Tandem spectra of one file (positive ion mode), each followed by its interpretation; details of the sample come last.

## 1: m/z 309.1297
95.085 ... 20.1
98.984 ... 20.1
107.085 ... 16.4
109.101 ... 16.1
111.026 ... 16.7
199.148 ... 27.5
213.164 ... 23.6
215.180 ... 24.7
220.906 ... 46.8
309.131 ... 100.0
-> Tentative composition C14H22NaO6+. The call may need more than this one scan. Observed at 7.0 min.

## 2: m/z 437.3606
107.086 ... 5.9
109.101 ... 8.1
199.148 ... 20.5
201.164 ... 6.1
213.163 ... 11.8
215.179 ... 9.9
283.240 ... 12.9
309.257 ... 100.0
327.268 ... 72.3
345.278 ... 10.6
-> C27H49O4+; most likely C27H48O4 as [M+H]+. No structure assigned. Much of the strong signal is not assigned to this ion. Observed at 7.1 min.

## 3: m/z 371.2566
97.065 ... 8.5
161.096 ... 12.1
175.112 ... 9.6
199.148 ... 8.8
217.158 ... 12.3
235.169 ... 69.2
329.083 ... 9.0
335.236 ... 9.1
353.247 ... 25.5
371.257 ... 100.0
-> [M+H]+ of C24H34O3, probably 3-oxochola-4,6-dien-24-oate, CC(CCC(=O)O)C1CCC2C3C=CC4=CC(=O)CCC4(C)C3CCC12C. Class: Steroids and steroid derivatives. Estimated probability 0.84. Observed at 7.0 min.
Peak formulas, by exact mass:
  371.257 C24H35O3+ precursor
  353.247 C24H33O2+ (loss of H2O)
  335.236 C24H31O+ (loss of 2 H2O)
  235.169 C15H23O2+ (loss of C9H12O)
  217.158 C15H21O+ (loss of C9H14O2)
  199.148 C15H19+ (loss of C9H16O3)
  175.112 C12H15O+ (loss of C12H20O2)
  161.096 C11H13O+
  97.065 C6H9O+
Candidates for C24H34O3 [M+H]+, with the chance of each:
  3-oxochola-4,6-dien-24-oate, CC(CCC(=O)O)C1CCC2C3C=CC4=CC(=O)CCC4(C)C3CCC12C, p=84%
  C=CCC1CC2=CC(=O)CCC2(C)C2CCC3(C)C(CC(=O)O)CCC3C12, p=3%
  other, p=13%

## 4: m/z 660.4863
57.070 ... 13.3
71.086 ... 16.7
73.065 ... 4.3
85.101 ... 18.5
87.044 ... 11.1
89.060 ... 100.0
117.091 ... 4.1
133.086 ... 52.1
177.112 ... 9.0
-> [M+NH4]+ of C32H66O12; a weak lead is CCCCCCCCCCOCCOCCOCCOCCOCCOCCOCCOCCOCCOCCOCCO or something close to it. Class: Organooxygen compounds. Estimated probability 0.61. Observed at 7.2 min.
Peak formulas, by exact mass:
  177.112 C8H17O4+
  133.086 C6H13O3+
  117.091 C6H13O2+
  89.060 C4H9O2+
  87.044 C4H7O2+
  85.101 C6H13+
  73.065 C4H9O+
  71.086 C5H11+
  57.070 C4H9+
Candidates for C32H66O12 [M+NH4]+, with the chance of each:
  CCCCCCCCCCOCCOCCOCCOCCOCCOCCOCCOCCOCCOCCOCCO, p=61%
  other, p=39%

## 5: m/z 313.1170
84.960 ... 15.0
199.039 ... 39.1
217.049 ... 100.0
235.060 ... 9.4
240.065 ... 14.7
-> Candidate ion formulas, none certain: C17H17N2O4+ (score 0.80, explains 74%). If right, neutral C17H16N2O4, [M+H]+. If C17H17N2O4+: peaks explained: 240.065 C14H10NO3+, 217.049 C12H9O4+, 199.039 C12H7O3+. Observed at 7.0 min.

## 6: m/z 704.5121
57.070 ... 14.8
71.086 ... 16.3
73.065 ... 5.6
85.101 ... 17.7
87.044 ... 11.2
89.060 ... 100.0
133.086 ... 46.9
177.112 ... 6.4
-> [M+NH4]+ of C34H70O13; a weak lead is CCCCCCCCCCOCCOCCOCCOCCOCCOCCOCCOCCOCCOCCOCCOCCO or something close to it. Class: Organooxygen compounds. Estimated probability 0.58. Observed at 7.2 min.
Peak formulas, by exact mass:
  177.112 C8H17O4+
  133.086 C6H13O3+
  89.060 C4H9O2+
  87.044 C4H7O2+
  85.101 C6H13+
  73.065 C4H9O+
  71.086 C5H11+
  57.070 C4H9+
Candidates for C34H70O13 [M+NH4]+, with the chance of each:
  CCCCCCCCCCOCCOCCOCCOCCOCCOCCOCCOCCOCCOCCOCCOCCO, p=58%
  other, p=42%

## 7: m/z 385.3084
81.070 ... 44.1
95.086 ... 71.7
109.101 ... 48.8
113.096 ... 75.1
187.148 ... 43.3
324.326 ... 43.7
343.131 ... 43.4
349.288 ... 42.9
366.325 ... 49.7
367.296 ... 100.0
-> Composition C26H41O2+; not identified further. Class: Steroids and steroid derivatives. Estimated probability 1.00. Observed at 7.0 min.
Peak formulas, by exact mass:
  349.288 C26H37+ (loss of 2 H2O)
  187.148 C14H19+ (loss of C12H22O2)
  113.096 C7H13O+
  109.101 C8H13+
  95.086 C7H11+
  81.070 C6H9+

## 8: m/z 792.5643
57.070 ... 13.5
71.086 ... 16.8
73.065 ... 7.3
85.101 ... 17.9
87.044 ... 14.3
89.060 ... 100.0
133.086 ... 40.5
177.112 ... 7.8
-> Likely CCCCCCCCCCOCCOCCOCCOCCOCCOCCOCCOCCOCCOCCOCCOCCOCCOCCO or a close isomer (C38H78O15, [M+NH4]+). Class: Organooxygen compounds. Estimated probability 0.71. Observed at 7.1 min.
Peak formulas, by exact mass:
  177.112 C8H17O4+
  133.086 C6H13O3+
  89.060 C4H9O2+
  87.044 C4H7O2+
  85.101 C6H13+
  73.065 C4H9O+
  71.086 C5H11+
  57.070 C4H9+
Candidates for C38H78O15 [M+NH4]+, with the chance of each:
  CCCCCCCCCCOCCOCCOCCOCCOCCOCCOCCOCCOCCOCCOCCOCCOCCOCCO, p=71%
  other, p=29%

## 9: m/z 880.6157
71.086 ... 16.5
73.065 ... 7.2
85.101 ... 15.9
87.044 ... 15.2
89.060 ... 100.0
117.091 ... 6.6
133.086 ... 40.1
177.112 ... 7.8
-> C42H90NO17+; most likely C42H86O17 as [M+NH4]+. No structure assigned. Estimated probability 0.79. Observed at 7.1 min.
Peak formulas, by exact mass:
  177.112 C8H17O4+
  133.086 C6H13O3+
  117.091 C6H13O2+
  89.060 C4H9O2+
  87.044 C4H7O2+
  85.101 C6H13+
  73.065 C4H9O+
  71.086 C5H11+
Candidates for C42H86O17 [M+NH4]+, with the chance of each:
  CCCCCCCCCCOCCOCCOCCOCCOCCOCCOCCOCCOCCOCCOCCOCCOCCOCCOCCOCCO, p=47%
  other, p=53%

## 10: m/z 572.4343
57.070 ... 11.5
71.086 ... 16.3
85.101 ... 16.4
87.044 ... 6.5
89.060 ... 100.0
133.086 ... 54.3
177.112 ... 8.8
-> [M+NH4]+ of C28H58O10; a weak lead is CCCCCCCCCCOCCOCCOCCOCCOCCOCCOCCOCCOCCO or something close to it. Class: Organooxygen compounds. Estimated probability 0.54. Observed at 7.2 min.
Peak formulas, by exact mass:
  177.112 C8H17O4+
  133.086 C6H13O3+
  89.060 C4H9O2+
  87.044 C4H7O2+
  85.101 C6H13+
  71.086 C5H11+
  57.070 C4H9+
Candidates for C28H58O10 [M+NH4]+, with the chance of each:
  CCCCCCCCCCOCCOCCOCCOCCOCCOCCOCCOCCOCCO, p=54%
  CC(C)CCCCCCCOCCOCCOCCOCCOCCOCCOCCOCCOCCO, p=4%
  other, p=42%

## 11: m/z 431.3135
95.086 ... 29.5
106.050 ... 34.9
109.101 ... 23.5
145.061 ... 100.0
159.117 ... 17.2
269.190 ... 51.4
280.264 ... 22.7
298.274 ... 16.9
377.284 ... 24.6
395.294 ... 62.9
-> Composition C27H43O4+; not identified further. Class: Steroids and steroid derivatives. A better scan would help confirm this. Estimated probability 0.97. Observed at 7.1 min.
Peak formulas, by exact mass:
  395.294 C27H39O2+ (loss of 2 H2O)
  377.284 C27H37O+ (loss of 3 H2O)
  269.190 C19H25O+ (loss of C8H18O3)
  159.117 C12H15+
  109.101 C8H13+
  95.086 C7H11+

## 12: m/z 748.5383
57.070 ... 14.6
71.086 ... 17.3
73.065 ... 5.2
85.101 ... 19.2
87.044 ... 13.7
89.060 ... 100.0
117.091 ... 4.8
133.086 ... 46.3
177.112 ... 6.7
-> [M+NH4]+ of C36H74O14; a weak lead is CCCCCCCCCCOCCOCCOCCOCCOCCOCCOCCOCCOCCOCCOCCOCCOCCO or something close to it. Class: Organooxygen compounds. Estimated probability 0.61. Observed at 7.2 min.
Peak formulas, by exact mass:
  177.112 C8H17O4+
  133.086 C6H13O3+
  117.091 C6H13O2+
  89.060 C4H9O2+
  87.044 C4H7O2+
  85.101 C6H13+
  73.065 C4H9O+
  71.086 C5H11+
  57.070 C4H9+
Candidates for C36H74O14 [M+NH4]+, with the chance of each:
  CCCCCCCCCCOCCOCCOCCOCCOCCOCCOCCOCCOCCOCCOCCOCCOCCO, p=61%
  other, p=39%

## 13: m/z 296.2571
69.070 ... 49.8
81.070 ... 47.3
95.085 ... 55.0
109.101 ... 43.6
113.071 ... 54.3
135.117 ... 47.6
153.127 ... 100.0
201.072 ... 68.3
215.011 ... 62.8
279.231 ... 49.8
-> Composition C18H34NO2+; not identified further. A better scan would help confirm this. Estimated probability 0.97. Observed at 7.1 min.
Peak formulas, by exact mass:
  279.231 C18H31O2+ (loss of NH3)
  153.127 C10H17O+ (loss of C8H17NO)
  135.117 C10H15+ (loss of C8H19NO2)
  109.101 C8H13+ (loss of C10H21NO2)
  95.085 C7H11+
  81.070 C6H9+
  69.070 C5H9+

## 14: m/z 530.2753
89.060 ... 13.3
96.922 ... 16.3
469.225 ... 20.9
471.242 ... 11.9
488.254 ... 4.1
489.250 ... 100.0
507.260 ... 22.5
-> By mass alone: 89.060 C4H9O2+. Candidate ion formulas, none certain: C26H44NO8S+ (score 0.27, explains 54%). Observed at 7.2 min.

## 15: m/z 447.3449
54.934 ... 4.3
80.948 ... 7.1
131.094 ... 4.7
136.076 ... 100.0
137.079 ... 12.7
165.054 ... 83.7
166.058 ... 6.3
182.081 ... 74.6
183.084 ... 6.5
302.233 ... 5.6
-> Tentative composition C28H47O4+. A better scan would help confirm this. Much of the strong signal is not assigned to this ion. Observed at 7.0 min.

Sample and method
Species: Panthera pardus
Mass spectrometer: Q Exactive
Preparation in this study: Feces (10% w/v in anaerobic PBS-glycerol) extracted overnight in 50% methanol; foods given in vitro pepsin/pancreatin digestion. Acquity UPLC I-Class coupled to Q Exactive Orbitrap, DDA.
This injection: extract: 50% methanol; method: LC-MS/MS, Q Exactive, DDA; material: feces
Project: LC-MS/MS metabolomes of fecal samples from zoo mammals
